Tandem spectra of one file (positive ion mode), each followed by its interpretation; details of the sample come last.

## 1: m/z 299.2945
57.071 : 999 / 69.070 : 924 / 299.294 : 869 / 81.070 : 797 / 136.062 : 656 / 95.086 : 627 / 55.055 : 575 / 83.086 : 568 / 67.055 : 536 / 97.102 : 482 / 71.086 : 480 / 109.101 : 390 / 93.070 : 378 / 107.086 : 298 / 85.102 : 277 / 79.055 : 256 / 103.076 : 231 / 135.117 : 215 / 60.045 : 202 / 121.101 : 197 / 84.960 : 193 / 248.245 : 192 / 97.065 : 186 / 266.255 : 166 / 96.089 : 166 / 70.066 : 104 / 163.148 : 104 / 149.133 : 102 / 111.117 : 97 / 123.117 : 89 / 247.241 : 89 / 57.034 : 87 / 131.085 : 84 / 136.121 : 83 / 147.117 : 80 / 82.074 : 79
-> Low-mass fragments fit 111.117 C8H15+, 103.076 C5H11O2+, 97.102 C7H13+, 97.065 C6H9O+, 95.086 C7H11+, 93.070 C7H9+, 85.102 C6H13+, 83.086 C6H11+, 81.070 C6H9+, 79.055 C6H7+, 71.086 C5H11+, 70.066 C4H8N+, 69.070 C5H9+, 67.055 C5H7+, 60.045 C2H6NO+, 57.071 C4H9+, 57.034 C3H5O+, 55.055 C4H7+. No confident formula. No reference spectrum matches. Elutes at 6.8 min.

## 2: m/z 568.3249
184.073 : 999 (C5H15NO4P+) / 104.107 : 688 (C5H14NO+) / 86.097 : 400 (C5H12N+) / 125.000 : 207 (C2H6O4P+) / 59.074 : 179 / 58.066 : 128 (C3H8N+) / 60.081 : 107 (C3H10N+) / 299.112 : 93 (C14H19O7+) / 423.237 : 86 (C23H35O7+) / 312.120 : 77 / 256.094 : 57 (C8H19NO6P+) / 222.088 : 46 (C8H17NO4P+) / 185.077 : 43 / 105.111 : 37 / 70.066 : 33 / 331.103 : 32 / 412.208 : 32 / 368.183 : 31 / 84.081 : 30
-> A weak lead: PC 18:1;O2, C26H50NO10P, [M+H]+. Elutes at 2.8 min.

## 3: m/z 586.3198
84.081 : 999 (C5H10N+) / 70.066 : 957 (C4H8N+) / 129.102 : 539 (C6H13N2O+) / 86.097 : 468 (C5H12N+) / 72.081 : 423 (C4H10N+) / 84.045 : 362 (C4H6NO+) / 110.071 : 309 (C5H8N3+) / 102.055 : 169 (C4H8NO2+) / 56.050 : 154 (C3H6N+) / 120.081 : 90 (C8H10N+) / 55.055 : 88 (C4H7+) / 60.045 : 81 (C2H6NO+) / 74.061 : 65 (C3H8NO+) / 85.084 : 57 / 88.040 : 57 (C3H6NO2+) / 83.061 : 56 (C4H7N2+) / 136.076 : 55 (C8H10NO+) / 115.087 : 50 (C5H11N2O+) / 213.087 : 48 (C9H13N2O4+) / 127.087 : 47 (C6H11N2O+) / 87.056 : 42 (C3H7N2O+) / 101.071 : 41 (C4H9N2O+) / 187.108 : 40 / 71.069 : 37 / 69.070 : 36 / 61.011 : 35 / 130.106 : 34 / 173.128 : 34 / 155.081 : 32 / 112.087 : 31 / 201.123 : 31
-> Tentative composition C25H44N7O9+. The call may need more than this one scan. Elutes at 6.1 min.

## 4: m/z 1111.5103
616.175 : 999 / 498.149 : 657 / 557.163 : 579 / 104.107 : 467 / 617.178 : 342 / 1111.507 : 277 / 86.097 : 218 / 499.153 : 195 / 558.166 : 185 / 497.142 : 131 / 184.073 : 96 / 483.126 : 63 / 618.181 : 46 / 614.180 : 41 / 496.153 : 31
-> Low-mass fragments fit 104.107 C5H14NO+, 86.097 C5H12N+. No confident formula. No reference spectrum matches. Elutes at 2.9 min.

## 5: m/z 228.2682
228.268 : 999 (precursor) / 57.071 : 746 (C4H9+) / 71.086 : 480 (C5H11+) / 85.102 : 265 (C6H13+) / 72.081 : 166 / 69.070 : 145 (C5H9+) / 95.086 : 132 / 81.070 : 115 / 55.055 : 103 (C4H7+) / 146.165 : 100 / 83.086 : 82 (C6H11+) / 67.055 : 80 / 93.070 : 78 / 70.066 : 68 / 107.086 : 64 / 135.117 : 63 / 121.101 : 59 / 84.081 : 58 / 191.179 : 55 / 171.116 : 54 / 109.101 : 54 / 97.101 : 50 (C7H13+) / 79.055 : 47 / 157.101 : 46 / 91.055 : 44 / 181.097 : 44 / 58.066 : 43 / 112.112 : 43 / 129.070 : 43 / 131.085 : 42 / 105.070 : 39 / 159.116 : 39 / 119.085 : 39 / 185.132 : 37 / 145.101 : 35 / 143.085 : 34
-> Tentative composition C15H34N+. Elutes at 2.9 min.

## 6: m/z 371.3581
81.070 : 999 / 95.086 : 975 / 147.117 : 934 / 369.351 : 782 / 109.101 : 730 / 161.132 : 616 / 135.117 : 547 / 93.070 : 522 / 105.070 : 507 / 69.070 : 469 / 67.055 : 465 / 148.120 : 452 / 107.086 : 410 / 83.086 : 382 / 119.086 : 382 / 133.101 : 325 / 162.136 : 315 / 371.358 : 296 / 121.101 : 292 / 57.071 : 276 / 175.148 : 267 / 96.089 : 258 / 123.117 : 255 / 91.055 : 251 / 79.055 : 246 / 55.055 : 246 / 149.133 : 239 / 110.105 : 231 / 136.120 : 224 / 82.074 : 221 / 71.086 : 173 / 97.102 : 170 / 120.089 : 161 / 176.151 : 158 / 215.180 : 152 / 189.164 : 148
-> The ion is C27H45+. Likely class: Steroids and steroid derivatives. What was isolated is the M+2 isotope of that ion. Elutes at 3.9 min.

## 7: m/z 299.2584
57.071 : 999 (C4H9+) / 95.086 : 684 (C7H11+) / 69.071 : 645 (C5H9+) / 55.055 : 524 (C4H7+) / 83.086 : 510 (C6H11+) / 81.070 : 494 (C6H9+) / 71.086 : 462 (C5H11+) / 136.062 : 442 / 97.101 : 441 (C7H13+) / 67.055 : 410 (C5H7+) / 109.101 : 308 (C8H13+) / 93.070 : 249 (C7H9+) / 121.101 : 236 (C9H13+) / 107.086 : 217 (C8H11+) / 85.102 : 211 (C6H13+) / 135.117 : 195 (C10H15+) / 103.076 : 183 (C5H11O2+) / 79.055 : 176 (C6H7+) / 149.133 : 158 (C11H17+) / 248.245 : 149 / 97.065 : 142 (C6H9O+) / 71.050 : 89 (C4H7O+) / 70.074 : 85 / 111.117 : 82 (C8H15+) / 123.117 : 82 (C9H15+) / 266.255 : 78 / 60.045 : 74 / 112.121 : 72 / 84.960 : 71 / 111.081 : 67 (C7H11O+) / 57.034 : 62 (C3H5O+) / 117.091 : 61 (C6H13O2+) / 276.955 : 61 / 125.096 : 60 (C8H13O+) / 72.081 : 60 / 62.061 : 59
-> Probably MG 15:0, C18H36O4, as [M+H-H2O]+. Elutes at 7.4 min.

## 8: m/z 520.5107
84.081 : 999 (C5H10N+) / 70.066 : 948 (C4H8N+) / 129.102 : 481 / 86.097 : 451 (C5H12N+) / 84.045 : 410 (C4H6NO+) / 72.081 : 356 (C4H10N+) / 110.071 : 316 / 264.268 : 282 / 56.050 : 182 (C3H6N+) / 520.510 : 142 (precursor) / 120.081 : 128 (C8H10N+) / 55.055 : 125 (C4H7+) / 102.055 : 120 (C4H8NO2+) / 69.070 : 105 (C5H9+) / 60.045 : 99 (C2H6NO+) / 502.495 : 99 / 67.055 : 96 (C5H7+) / 81.034 : 68 (C5H5O+) / 115.087 : 65 / 280.263 : 63 (C18H34NO+) / 265.271 : 55 / 87.056 : 53 / 81.070 : 53 (C6H9+) / 82.066 : 53 (C5H8N+) / 85.085 : 52 / 83.061 : 51 / 88.040 : 49 (C3H6NO2+) / 155.081 : 48 / 127.087 : 46 / 74.061 : 45 (C3H8NO+) / 136.076 : 43 (C8H10NO+) / 95.086 : 42 (C7H11+) / 93.070 : 42 (C7H9+) / 130.106 : 41 / 116.071 : 41 (C5H10NO2+) / 83.086 : 39
-> Ion C34H66NO2+, likely [M+H-H2O]+ of C34H67NO3; structure open. Elutes at 6.2 min.

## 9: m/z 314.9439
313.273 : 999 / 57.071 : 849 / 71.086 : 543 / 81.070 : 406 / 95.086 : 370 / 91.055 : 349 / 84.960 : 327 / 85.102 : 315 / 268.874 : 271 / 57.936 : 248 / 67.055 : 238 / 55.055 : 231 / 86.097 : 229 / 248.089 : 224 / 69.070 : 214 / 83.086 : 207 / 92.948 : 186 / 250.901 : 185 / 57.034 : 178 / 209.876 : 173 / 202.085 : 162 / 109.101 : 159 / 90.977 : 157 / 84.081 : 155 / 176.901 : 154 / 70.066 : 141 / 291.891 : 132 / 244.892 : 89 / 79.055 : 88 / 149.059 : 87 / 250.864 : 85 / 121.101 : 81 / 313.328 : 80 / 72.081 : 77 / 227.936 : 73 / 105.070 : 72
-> Low-mass fragments fit 109.101 C8H13+, 105.070 C8H9+, 95.086 C7H11+, 91.055 C7H7+, 86.097 C5H12N+, 85.102 C6H13+, 84.081 C5H10N+, 83.086 C6H11+, 81.070 C6H9+, 79.055 C6H7+, 72.081 C4H10N+, 71.086 C5H11+, 70.066 C4H8N+, 69.070 C5H9+, 67.055 C5H7+, 57.071 C4H9+, 57.034 C3H5O+, 55.055 C4H7+. No confident formula. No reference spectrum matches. Elutes at 5.8 min.

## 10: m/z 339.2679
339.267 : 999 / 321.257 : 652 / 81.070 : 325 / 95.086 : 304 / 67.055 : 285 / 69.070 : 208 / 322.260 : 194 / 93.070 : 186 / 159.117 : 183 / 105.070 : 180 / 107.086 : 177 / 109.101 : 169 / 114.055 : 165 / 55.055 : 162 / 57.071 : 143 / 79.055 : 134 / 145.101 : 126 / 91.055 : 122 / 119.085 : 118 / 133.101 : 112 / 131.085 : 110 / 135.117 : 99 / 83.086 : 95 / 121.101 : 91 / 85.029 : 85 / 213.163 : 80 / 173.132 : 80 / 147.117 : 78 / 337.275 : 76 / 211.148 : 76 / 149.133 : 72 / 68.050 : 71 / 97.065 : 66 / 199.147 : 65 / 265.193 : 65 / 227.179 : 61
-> Neutral losses: H2O to 321.257. Low-mass fragments fit 173.132 C13H17+, 159.117 C12H15+, 149.133 C11H17+, 147.117 C11H15+, 145.101 C11H13+, 135.117 C10H15+, 133.101 C10H13+, 131.085 C10H11+, 121.101 C9H13+, 119.085 C9H11+, 114.055 C5H8NO2+, 109.101 C8H13+, 107.086 C8H11+, 105.070 C8H9+, 97.065 C6H9O+, 95.086 C7H11+, 93.070 C7H9+, 91.055 C7H7+, 85.029 C4H5O2+, 83.086 C6H11+, 81.070 C6H9+, 79.055 C6H7+, 69.070 C5H9+, 68.050 C4H6N+, 67.055 C5H7+, 57.071 C4H9+, 55.055 C4H7+. No confident formula. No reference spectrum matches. Elutes at 2.9 min.

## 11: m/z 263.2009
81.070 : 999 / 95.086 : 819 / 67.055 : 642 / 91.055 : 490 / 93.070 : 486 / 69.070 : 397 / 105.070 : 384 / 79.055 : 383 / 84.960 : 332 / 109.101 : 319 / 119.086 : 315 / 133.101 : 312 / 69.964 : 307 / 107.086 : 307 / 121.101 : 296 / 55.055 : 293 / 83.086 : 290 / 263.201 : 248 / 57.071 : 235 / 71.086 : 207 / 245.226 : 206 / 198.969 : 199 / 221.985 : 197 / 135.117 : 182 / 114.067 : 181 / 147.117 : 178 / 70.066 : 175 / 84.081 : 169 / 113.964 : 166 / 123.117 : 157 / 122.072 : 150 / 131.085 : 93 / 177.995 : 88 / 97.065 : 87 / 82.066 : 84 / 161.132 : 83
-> Low-mass fragments fit 161.132 C12H17+, 147.117 C11H15+, 135.117 C10H15+, 133.101 C10H13+, 131.085 C10H11+, 123.117 C9H15+, 121.101 C9H13+, 119.086 C9H11+, 109.101 C8H13+, 107.086 C8H11+, 105.070 C8H9+, 97.065 C6H9O+, 95.086 C7H11+, 93.070 C7H9+, 91.055 C7H7+, 84.081 C5H10N+, 83.086 C6H11+, 81.070 C6H9+, 79.055 C6H7+, 71.086 C5H11+, 70.066 C4H8N+, 69.070 C5H9+, 67.055 C5H7+, 57.071 C4H9+, 55.055 C4H7+. No confident formula. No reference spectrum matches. Elutes at 5.9 min.

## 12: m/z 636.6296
264.268 : 999 (C18H34N+) / 82.066 : 187 (C5H8N+) / 265.272 : 164 / 268.299 : 128 / 252.268 : 85 / 57.071 : 82 (C4H9+) / 67.055 : 82 (C5H7+) / 618.617 : 79 (C41H80NO2+ (loss of H2O)) / 282.277 : 68 / 69.070 : 64 (C5H9+) / 95.086 : 63 (C7H11+) / 79.055 : 58 (C6H7+) / 90.977 : 54 / 81.070 : 48 (C6H9+) / 55.055 : 45 (C4H7+) / 96.081 : 41 (C6H10N+) / 56.050 : 40 (C3H6N+) / 93.070 : 39 / 71.086 : 37
-> A weak lead: Cer 41:1;O2, C41H81NO3, [M+H]+. Elutes at 5.3 min.

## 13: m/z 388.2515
126.022 : 999 (C2H8NO3S+) / 81.070 : 213 (C6H9+) / 95.086 : 194 (C7H11+) / 67.055 : 185 (C5H7+) / 388.250 : 108 (precursor) / 109.101 : 95 (C8H13+) / 69.070 : 82 (C5H9+) / 263.236 : 79 (C18H31O+) / 93.070 : 75 (C7H9+) / 108.012 : 74 (C2H6NO2S+) / 55.055 : 71 (C4H7+) / 137.060 : 70 (C8H9O2+) / 91.055 : 70 (C7H7+) / 83.086 : 56 (C6H11+) / 79.055 : 55 (C6H7+) / 107.086 : 54 (C8H11+) / 184.073 : 51 / 105.070 : 48 (C8H9+) / 121.101 : 47 (C9H13+) / 86.097 : 39 / 133.101 : 38 / 171.014 : 36 / 245.226 : 33
-> Probably FA 18:2 amide of taurine, C20H37NO4S, as [M+H]+. Elutes at 3.2 min.

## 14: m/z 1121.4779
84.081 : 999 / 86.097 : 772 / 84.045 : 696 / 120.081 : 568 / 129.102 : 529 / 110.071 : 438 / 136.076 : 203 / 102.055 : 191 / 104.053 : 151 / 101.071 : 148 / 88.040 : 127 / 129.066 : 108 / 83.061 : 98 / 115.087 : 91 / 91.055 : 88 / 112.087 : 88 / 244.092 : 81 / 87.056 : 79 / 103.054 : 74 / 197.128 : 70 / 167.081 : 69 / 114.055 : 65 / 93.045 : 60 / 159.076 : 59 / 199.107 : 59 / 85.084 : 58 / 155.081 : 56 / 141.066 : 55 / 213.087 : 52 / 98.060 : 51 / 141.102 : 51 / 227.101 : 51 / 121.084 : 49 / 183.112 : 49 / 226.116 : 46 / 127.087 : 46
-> Low-mass fragments fit 159.076 C6H11N2O3+, 141.066 C6H9N2O2+, 129.066 C5H9N2O2+, 120.081 C8H10N+, 115.087 C5H11N2O+, 114.055 C5H8NO2+, 112.087 C5H10N3+, 110.071 C5H8N3+, 103.054 C8H7+, 102.055 C4H8NO2+, 101.071 C4H9N2O+, 98.060 C5H8NO+, 93.045 C5H5N2+, 91.055 C7H7+, 88.040 C3H6NO2+, 87.056 C3H7N2O+, 86.097 C5H12N+, 84.081 C5H10N+, 84.045 C4H6NO+, 83.061 C4H7N2+. No confident formula. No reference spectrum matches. Elutes at 6.0 min.

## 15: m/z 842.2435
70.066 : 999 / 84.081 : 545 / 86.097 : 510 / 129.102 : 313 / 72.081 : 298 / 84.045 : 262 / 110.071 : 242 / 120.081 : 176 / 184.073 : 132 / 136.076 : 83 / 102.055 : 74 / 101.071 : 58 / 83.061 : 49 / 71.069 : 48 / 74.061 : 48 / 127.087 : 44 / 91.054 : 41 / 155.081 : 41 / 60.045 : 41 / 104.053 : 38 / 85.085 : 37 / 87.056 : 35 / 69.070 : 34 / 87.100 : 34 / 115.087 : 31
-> Low-mass fragments fit 120.081 C8H10N+, 110.071 C5H8N3+, 102.055 C4H8NO2+, 101.071 C4H9N2O+, 86.097 C5H12N+, 84.081 C5H10N+, 84.045 C4H6NO+, 72.081 C4H10N+, 70.066 C4H8N+. No confident formula. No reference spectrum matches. Elutes at 5.9 min.

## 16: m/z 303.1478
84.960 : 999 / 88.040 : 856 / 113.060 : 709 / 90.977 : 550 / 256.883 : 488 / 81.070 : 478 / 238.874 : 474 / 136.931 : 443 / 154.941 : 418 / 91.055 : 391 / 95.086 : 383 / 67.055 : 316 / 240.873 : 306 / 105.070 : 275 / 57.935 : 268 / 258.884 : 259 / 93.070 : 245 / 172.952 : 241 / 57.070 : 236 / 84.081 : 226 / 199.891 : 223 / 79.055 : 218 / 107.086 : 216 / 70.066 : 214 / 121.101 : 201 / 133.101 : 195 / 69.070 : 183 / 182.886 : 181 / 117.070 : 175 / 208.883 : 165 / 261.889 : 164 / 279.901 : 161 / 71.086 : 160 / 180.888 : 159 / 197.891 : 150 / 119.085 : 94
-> Low-mass fragments fit 133.101 C10H13+, 121.101 C9H13+, 119.085 C9H11+, 117.070 C9H9+, 107.086 C8H11+, 105.070 C8H9+, 95.086 C7H11+, 93.070 C7H9+, 91.055 C7H7+, 88.040 C3H6NO2+, 84.081 C5H10N+, 81.070 C6H9+, 79.055 C6H7+, 71.086 C5H11+, 70.066 C4H8N+, 69.070 C5H9+, 67.055 C5H7+, 57.070 C4H9+. No confident formula. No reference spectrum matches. Elutes at 5.9 min.

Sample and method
Organism: Mus musculus
MS platform: Q Exactive Plus
Study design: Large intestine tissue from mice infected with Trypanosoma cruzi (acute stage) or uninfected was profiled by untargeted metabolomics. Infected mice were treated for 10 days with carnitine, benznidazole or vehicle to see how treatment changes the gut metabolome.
This injection: intestine segment position: A; time: 10 days of treatment; health: acute Chagas disease (T. cruzi infected); treatment: carnitine; material: large intestine tissue
Title: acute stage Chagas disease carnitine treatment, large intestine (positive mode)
